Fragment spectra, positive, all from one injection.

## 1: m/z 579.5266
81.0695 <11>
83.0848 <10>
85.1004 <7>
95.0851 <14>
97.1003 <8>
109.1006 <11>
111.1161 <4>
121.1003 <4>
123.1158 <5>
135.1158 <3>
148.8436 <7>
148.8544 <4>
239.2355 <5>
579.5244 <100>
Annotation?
Tentative composition C37H69O4+. Eluted at 909 s. CE 27.

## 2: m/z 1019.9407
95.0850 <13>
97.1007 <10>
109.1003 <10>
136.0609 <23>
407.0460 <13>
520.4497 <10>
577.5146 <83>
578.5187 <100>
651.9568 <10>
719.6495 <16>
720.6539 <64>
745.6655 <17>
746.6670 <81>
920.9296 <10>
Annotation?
Fragments with one fitting formula: 136.0609 C5H6N5+, 109.1003 C8H13+, 97.1007 C7H13+, 95.0850 C7H11+. Eluted at 910 s. CE 27.

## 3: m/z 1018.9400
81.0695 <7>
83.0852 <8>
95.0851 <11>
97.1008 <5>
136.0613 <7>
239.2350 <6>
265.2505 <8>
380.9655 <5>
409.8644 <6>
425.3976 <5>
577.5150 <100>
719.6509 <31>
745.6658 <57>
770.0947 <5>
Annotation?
Fragments with one fitting formula: 97.1008 C7H13+, 95.0851 C7H11+, 83.0852 C6H11+, 81.0695 C6H9+. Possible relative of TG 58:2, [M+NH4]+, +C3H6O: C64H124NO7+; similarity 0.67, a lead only. Eluted at 911 s. CE 27.

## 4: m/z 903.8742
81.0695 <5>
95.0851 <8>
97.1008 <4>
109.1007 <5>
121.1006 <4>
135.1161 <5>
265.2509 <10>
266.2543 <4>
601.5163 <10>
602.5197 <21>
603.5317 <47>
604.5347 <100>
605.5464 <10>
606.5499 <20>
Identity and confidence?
Fragments with one fitting formula: 109.1007 C8H13+, 95.0851 C7H11+, 81.0695 C6H9+. Eluted at 912 s. CE 27.

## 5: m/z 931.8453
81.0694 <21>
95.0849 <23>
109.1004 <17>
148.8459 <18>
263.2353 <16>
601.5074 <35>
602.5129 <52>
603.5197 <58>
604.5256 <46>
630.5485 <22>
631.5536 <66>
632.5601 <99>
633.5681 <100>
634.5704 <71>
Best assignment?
Tentative composition C58H111N2O6+. This ion alone may not settle the call. (p = 0.87). Eluted at 912 s. CE 27.

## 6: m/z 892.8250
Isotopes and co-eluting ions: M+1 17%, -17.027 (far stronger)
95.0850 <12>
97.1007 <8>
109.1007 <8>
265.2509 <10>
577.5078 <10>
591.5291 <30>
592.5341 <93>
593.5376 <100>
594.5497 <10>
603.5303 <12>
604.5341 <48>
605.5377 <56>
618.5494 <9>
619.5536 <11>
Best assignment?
Composition C56H108NO6+; not identified further. The selected precursor is its M+2 isotope peak. Eluted at 914 s. CE 27.

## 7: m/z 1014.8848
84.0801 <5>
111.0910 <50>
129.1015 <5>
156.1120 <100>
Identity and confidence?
Fragments with one fitting formula: 156.1120 C7H14N3O+, 129.1015 C6H13N2O+, 111.0910 C6H11N2+. Eluted at 916 s. CE 27.

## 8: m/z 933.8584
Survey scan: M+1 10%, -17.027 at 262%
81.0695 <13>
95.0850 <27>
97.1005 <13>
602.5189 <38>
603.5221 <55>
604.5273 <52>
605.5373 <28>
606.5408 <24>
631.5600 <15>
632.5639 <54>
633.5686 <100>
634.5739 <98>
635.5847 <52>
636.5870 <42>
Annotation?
Composition C58H113N2O6+; not identified further. This ion alone may not settle the call. (p = 0.98). Eluted at 925 s. CE 27.

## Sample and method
Sample origin: Helicoverpa armigera
Mass spectrometer: Thermo Fusion Tribrid Orbitrap
This injection: time: late response (48 h); material: whole larvae; treatment: artificial diet (control); method: positive mode; medium: artificial diet; chromatography: Reversed phase; ACQUITY UPLC HSS T3 (100 x 2.1mm,1.8um)
Dataset: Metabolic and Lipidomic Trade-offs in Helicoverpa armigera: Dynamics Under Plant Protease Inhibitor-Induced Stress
